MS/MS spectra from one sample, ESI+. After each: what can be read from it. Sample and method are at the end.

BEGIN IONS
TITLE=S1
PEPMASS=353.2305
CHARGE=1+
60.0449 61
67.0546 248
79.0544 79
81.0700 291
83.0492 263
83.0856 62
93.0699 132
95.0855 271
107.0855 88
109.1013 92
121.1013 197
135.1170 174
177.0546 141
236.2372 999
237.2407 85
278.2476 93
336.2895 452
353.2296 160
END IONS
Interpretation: C18H34NaO5+; most likely C18H34O5 as [M+Na]+. No structure assigned. Eluted at 4.3 min.

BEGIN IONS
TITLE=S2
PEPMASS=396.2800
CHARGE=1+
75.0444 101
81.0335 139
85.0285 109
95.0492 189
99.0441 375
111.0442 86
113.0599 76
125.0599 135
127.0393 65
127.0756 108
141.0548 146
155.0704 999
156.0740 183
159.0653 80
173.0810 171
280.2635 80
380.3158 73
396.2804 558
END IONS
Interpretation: Small ions: 173.0810 C8H13O4+, 159.0653 C7H11O4+, 155.0704 C8H11O3+, 141.0548 C7H9O3+, 127.0756 C7H11O2+, 127.0393 C6H7O3+, 125.0599 C7H9O2+, 113.0599 C6H9O2+, 111.0442 C6H7O2+, 99.0441 C5H7O2+, 95.0492 C6H7O+, 85.0285 C4H5O2+, 81.0335 C5H5O+, 75.0444 C3H7O2+. Eluted at 4.3 min.

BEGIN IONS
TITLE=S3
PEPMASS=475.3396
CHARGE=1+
55.0548 78 C4H7+
67.0546 91 C5H7+
81.0700 114 C6H9+
91.8881 79
95.0855 80 C7H11+
101.0597 81 C5H9O2+
107.0856 93 C8H11+
109.1011 124 C8H13+
119.0858 140 C9H11+
121.1014 79 C9H13+
123.1168 84 C9H15+
137.0603 82 C8H9O2+
139.0755 101 C8H11O2+
149.0965 91 C10H13O+
189.1278 105 C13H17O+
266.1535 171
358.2724 80
475.3393 999 C27H48NaO5+ (precursor)
END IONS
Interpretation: C27H48NaO5+; most likely C27H48O5 as [M+Na]+. No structure assigned. This ion alone may not settle the call. Confidence 0.86. Eluted at 4.3 min.

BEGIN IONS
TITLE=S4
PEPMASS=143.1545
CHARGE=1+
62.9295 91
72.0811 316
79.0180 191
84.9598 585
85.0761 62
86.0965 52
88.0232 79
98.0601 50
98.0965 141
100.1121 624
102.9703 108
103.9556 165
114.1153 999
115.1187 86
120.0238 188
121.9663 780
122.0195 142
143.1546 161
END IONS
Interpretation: C8H19N2+; most likely C8H18N2 as [M+H]+. No structure assigned. Eluted at 4.4 min.

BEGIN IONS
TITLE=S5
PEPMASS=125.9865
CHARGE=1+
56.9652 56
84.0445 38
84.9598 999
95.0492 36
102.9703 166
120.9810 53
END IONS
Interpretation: Likely calcium adduct ion: CaC3H4NO2+. Confidence 0.65. Eluted at 4.4 min.

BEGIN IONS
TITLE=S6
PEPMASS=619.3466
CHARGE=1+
59.0496 134 C3H7O+
73.0287 62 C3H5O2+
89.0598 151
102.0678 42
117.0912 46 C6H13O2+
133.0863 93
148.0736 186 C7H11NNaO+
155.0704 248 C8H11O3+
173.0817 40
177.1125 54
202.0844 916 C10H13NNaO2+
203.0879 122
313.1527 47 C16H22N2NaO3+
314.1557 54
315.1681 999 C16H24N2NaO3+
316.1715 254
327.1681 257 C17H24N2NaO3+
328.1713 70
END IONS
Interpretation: Likely Stercobilinogen, CCC1C(=O)NC(Cc2[nH]c(Cc3[nH]c(CC4NC(=O)C(C)C4CC)c(C)c3CCC(=O)O)c(CCC(=O)O)c2C)C1C (C33H48N4O6, [M+Na]+). Confidence 0.73. Eluted at 4.5 min.
Possible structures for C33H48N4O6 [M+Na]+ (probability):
Stercobilinogen, CCC1C(=O)NC(Cc2[nH]c(Cc3[nH]c(CC4NC(=O)C(C)C4CC)c(C)c3CCC(=O)O)c(CCC(=O)O)c2C)C1C (0.73)
none of these (0.27)

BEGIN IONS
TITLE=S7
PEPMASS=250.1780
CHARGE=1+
55.0386 42
59.0496 82 C3H7O+
67.0546 49 C5H7+
75.9014 49
99.0440 65 C5H7O2+
107.0854 68 C8H11+
119.0856 70 C9H11+
121.1014 613 C9H13+
123.0808 71 C8H11O+
137.0962 62 C9H13O+
142.0014 47
145.1017 57 C11H13+
163.0624 53
163.1475 53 C12H19+ (loss of CH6NNaO2)
209.1175 406
211.9501 58
250.1780 999 C13H25NNaO2+ (precursor)
END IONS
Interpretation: [M+Na]+ of C13H25NO2; a weak lead is 13-aminotridec-8-enoic acid, NCCCCC=CCCCCCCC(=O)O or something close to it. This ion alone may not settle the call. Confidence 0.62. Eluted at 4.5 min.

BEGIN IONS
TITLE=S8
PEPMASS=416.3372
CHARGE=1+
81.0337 43 C5H5O+
81.0701 46 C6H9+
91.8881 32
95.0491 38
107.0857 48 C8H11+
109.1015 46 C8H13+
111.0443 35
119.0857 39
121.1015 39
130.0655 999 C9H8N+
155.0705 80 C8H11O3+
159.1170 35
195.1386 43 C12H19O2+
215.1799 42 C16H23+
229.1334 105
285.1237 31
289.1548 658
301.1547 235
END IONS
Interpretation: Ion formula probably C23H46NO5+. A better scan would help confirm this. Confidence 0.72. Eluted at 4.5 min.

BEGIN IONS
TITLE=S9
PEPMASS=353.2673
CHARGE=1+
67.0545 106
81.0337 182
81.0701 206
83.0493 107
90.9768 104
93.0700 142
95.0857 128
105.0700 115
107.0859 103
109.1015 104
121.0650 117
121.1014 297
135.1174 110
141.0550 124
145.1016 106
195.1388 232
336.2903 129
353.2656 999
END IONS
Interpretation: Small ions: 145.1016 C11H13+, 141.0550 C7H9O3+, 135.1174 C10H15+, 121.1014 C9H13+, 121.0650 C8H9O+, 109.1015 C8H13+, 107.0859 C8H11+, 105.0700 C8H9+, 95.0857 C7H11+, 93.0700 C7H9+, 83.0493 C5H7O+, 81.0701 C6H9+, 81.0337 C5H5O+, 67.0545 C5H7+. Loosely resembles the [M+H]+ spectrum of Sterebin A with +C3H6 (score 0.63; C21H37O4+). Eluted at 4.5 min.

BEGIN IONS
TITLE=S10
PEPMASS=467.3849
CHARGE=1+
60.0449 47 C2H6NO+
81.0337 51 C5H5O+
81.0701 65 C6H9+
84.0809 999 C5H10N+
86.0965 49 C5H12N+
109.1014 50 C8H13+
126.0917 198 C7H12NO+
128.0709 157 C6H10NO2+
128.1073 218 C7H14NO+
130.0866 785 C6H12NO2+
131.0901 60
147.1131 341 C6H15N2O2+
154.1228 46 C9H16NO+
172.0970 497 C8H14NO3+
189.1238 765 C8H17N2O3+
190.1273 74
326.2328 73 C18H32NO4+
467.3848 123 C27H51N2O4+ (precursor)
END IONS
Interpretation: C27H51N2O4+; most likely C27H50N2O4 as [M+H]+. No structure assigned. Likely class: Carboxylic acids and derivatives. Confidence 0.88. Eluted at 4.5 min.

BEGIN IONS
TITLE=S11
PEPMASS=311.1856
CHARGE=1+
57.0704 161 C4H9+
67.0545 130 C5H7+
69.0702 116 C5H9+
81.0700 196 C6H9+
95.0855 236 C7H11+
107.0492 216 C7H7O+
109.1014 143 C8H13+
121.1014 237 C9H13+
133.1015 126 C10H13+
147.0443 466 C9H7O2+
148.0477 147
209.1175 999 C12H17O3+
210.1211 157
237.1121 996 C13H17O4+ (loss of C4H10O)
238.1158 183
255.1228 206 C13H19O5+ (loss of C4H8)
275.2007 159
293.2113 210
END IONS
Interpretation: Ion formula probably C17H27O5+. Confidence 0.79. Eluted at 4.6 min.

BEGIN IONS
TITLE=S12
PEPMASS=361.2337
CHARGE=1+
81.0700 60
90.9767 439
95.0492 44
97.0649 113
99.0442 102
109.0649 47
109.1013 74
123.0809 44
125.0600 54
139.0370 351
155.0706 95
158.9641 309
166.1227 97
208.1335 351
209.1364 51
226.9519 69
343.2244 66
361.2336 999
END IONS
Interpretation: Ion formula probably C20H34NaO4+. A better scan would help confirm this. Eluted at 4.6 min.

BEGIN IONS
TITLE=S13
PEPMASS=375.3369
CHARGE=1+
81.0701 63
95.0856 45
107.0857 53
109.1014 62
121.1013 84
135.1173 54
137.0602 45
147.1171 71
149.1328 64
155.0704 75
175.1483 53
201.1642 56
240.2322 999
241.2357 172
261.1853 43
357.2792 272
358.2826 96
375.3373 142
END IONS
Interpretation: Small ions: 155.0704 C8H11O3+, 149.1328 C11H17+, 147.1171 C11H15+, 135.1173 C10H15+, 121.1013 C9H13+, 109.1014 C8H13+, 107.0857 C8H11+, 81.0701 C6H9+. Candidate ion formulas, none certain: C24H43N2O+ (67% of fragment height). Eluted at 4.6 min.

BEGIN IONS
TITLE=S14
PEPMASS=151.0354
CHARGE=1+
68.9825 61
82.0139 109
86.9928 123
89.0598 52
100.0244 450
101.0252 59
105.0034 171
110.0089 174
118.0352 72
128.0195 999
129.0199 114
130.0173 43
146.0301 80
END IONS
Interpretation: Likely magnesium adduct ion: MgC5H7N2O2+. Confidence 0.79. Eluted at 4.6 min.

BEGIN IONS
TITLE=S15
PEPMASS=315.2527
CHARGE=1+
67.0546 400 C5H7+
69.0702 357 C5H9+
71.0858 190 C5H11+
81.0701 908 C6H9+
83.0857 259 C6H11+
93.0700 243 C7H9+
95.0856 999 C7H11+
97.1014 309 C7H13+
107.0857 234 C8H11+
109.1014 630 C8H13+
119.0857 211 C9H11+
121.1014 261 C9H13+
123.1171 283 C9H15+
133.1015 179 C10H13+
135.1173 236 C10H15+
161.1326 236 C12H17+
261.2213 198 C18H29O+ (loss of 3 H2O)
279.2323 476 C18H31O2+ (loss of 2 H2O)
END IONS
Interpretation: A weak lead: FA 18:1;O2, C18H34O4, [M+H]+. Confidence 0.53. Eluted at 4.6 min.

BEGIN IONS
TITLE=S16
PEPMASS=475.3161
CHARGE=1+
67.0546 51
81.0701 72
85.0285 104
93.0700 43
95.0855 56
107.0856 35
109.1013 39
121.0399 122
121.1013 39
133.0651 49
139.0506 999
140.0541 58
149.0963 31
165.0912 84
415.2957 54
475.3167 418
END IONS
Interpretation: Small ions: 165.0912 C10H13O2+, 139.0506 C6H7N2O2+, 95.0855 C7H11+, 85.0285 C4H5O2+, 81.0701 C6H9+, 67.0546 C5H7+. Candidate ion formulas, none certain: C27H43N2O5+ (92% of fragment height). Eluted at 4.7 min.

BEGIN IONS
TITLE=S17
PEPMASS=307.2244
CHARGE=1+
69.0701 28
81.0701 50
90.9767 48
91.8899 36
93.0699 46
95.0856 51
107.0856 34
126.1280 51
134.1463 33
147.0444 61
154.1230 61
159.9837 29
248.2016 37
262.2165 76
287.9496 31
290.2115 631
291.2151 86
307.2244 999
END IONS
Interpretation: Small ions: 126.1280 C8H16N+, 107.0856 C8H11+, 95.0856 C7H11+, 93.0699 C7H9+, 81.0701 C6H9+. Eluted at 4.8 min.

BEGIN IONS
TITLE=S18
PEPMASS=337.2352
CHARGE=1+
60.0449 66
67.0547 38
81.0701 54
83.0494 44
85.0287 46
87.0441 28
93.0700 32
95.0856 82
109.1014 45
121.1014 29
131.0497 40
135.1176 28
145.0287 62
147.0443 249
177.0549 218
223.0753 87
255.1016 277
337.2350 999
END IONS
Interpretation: Ion formula probably C18H34NaO4+. Eluted at 4.8 min.

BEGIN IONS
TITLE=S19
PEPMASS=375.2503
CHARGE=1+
67.0546 16 C5H7+
81.0701 20 C6H9+
91.8875 17
95.0495 15 C6H7O+
95.0855 19 C7H11+
99.0446 15 C5H7O2+
109.1013 15 C8H13+
113.0595 19 C6H9O2+
125.0599 24 C7H9O2+
141.0550 27 C7H9O3+
155.0704 67 C8H11O3+
222.1487 20
255.2103 17 C19H27+
315.2294 176 C19H32NaO2+ (loss of C2H4O2)
316.2332 34
355.6927 13
368.2279 15
375.2506 999 C21H36NaO4+ (precursor)
END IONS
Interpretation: Ion formula probably C21H36NaO4+. Confidence 0.56. Eluted at 4.8 min.

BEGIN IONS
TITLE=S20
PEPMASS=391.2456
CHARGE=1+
57.0704 112 C4H9+
71.0858 129 C5H11+
149.0235 999 C8H5O3+
150.0269 85
167.0341 76 C8H7O4+
391.2456 223 C21H36NaO5+ (precursor)
END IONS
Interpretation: C21H36NaO5+; most likely C21H36O5 as [M+Na]+. No structure assigned. A better scan would help confirm this. Confidence 0.75. Eluted at 4.8 min.

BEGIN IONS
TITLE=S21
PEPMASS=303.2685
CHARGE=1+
60.0449 374
67.0546 264 C5H7+
69.0702 285 C5H9+
81.0701 372 C6H9+
90.9767 999
91.8889 207
93.0701 178 C7H9+
95.0856 502 C7H11+
97.1013 198 C7H13+
107.0857 264 C8H11+
109.1013 302 C8H13+
121.1014 353 C9H13+
133.1016 267 C10H13+
145.1014 211 C11H13+
180.1020 201
284.2947 217
285.2581 214 C21H33+ (loss of H2O)
303.2683 330 C21H35O+ (precursor)
END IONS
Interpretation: Ion formula C21H35O+; adduct and structure open. Confidence 0.99. Eluted at 4.9 min.

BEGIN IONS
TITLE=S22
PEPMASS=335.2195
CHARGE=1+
67.0545 70 C5H7+
81.0336 40 C5H5O+
81.0701 119 C6H9+
83.0492 50 C5H7O+
85.0285 71 C4H5O2+
95.0856 110 C7H11+
97.0648 44 C6H9O+
107.0855 48 C8H11+
109.1012 60 C8H13+
113.0598 51 C6H9O2+
119.0857 40 C9H11+
121.1015 77 C9H13+
123.1169 45 C9H15+
133.1014 43 C10H13+
135.1170 46 C10H15+
149.1324 41 C11H17+
317.2473 90
335.2192 999 C18H32NaO4+ (precursor)
END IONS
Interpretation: Ion formula probably C18H32NaO4+. Confidence 0.78. Eluted at 4.9 min.

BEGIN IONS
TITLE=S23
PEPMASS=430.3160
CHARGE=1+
67.0546 181 C5H7+
81.0336 431 C5H5O+
81.0701 171 C6H9+
105.0336 304 C7H5O+
119.0858 479 C9H11+
123.0243 405
131.0858 464 C10H11+
135.0807 211 C9H11O+
149.0763 185
195.1384 343 C12H19O2+
245.0809 999
253.0660 350
255.1179 329
263.0714 345
277.1023 167
279.1177 176
323.1078 357
341.1184 508
END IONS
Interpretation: Ion formula C23H44NO6+; adduct and structure open. A better scan would help confirm this. Confidence 0.94. Eluted at 4.9 min.

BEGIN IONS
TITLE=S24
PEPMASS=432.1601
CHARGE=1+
105.0336 277 C7H5O+
119.0858 327 C9H11+
123.0243 381 C7H4FO+
131.0858 373 C10H11+
135.0806 122 C9H11O+
149.0763 187 C10H10F+
159.0805 103 C11H11O+
245.0809 999 C14H13O4+
246.0843 151
253.0659 305
255.1179 300
263.0714 375
277.1023 148
279.1180 156
295.1129 100
323.1078 204
341.1184 431
342.1217 110
END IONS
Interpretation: Ion formula probably C26H23FNO4+. Confidence 0.78. Eluted at 4.9 min.

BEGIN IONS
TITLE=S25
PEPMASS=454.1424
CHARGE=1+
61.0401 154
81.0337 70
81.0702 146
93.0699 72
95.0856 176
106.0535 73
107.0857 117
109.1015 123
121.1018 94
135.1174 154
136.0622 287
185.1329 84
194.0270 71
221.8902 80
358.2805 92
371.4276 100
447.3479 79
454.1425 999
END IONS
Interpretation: Small ions: 136.0622 C5H6N5+, 135.1174 C10H15+, 121.1018 C9H13+, 109.1015 C8H13+, 107.0857 C8H11+, 95.0856 C7H11+, 93.0699 C7H9+, 81.0702 C6H9+, 81.0337 C5H5O+. Commonly read as 136.0622 (protonated adenine), though other structures fit. Eluted at 5.0 min.

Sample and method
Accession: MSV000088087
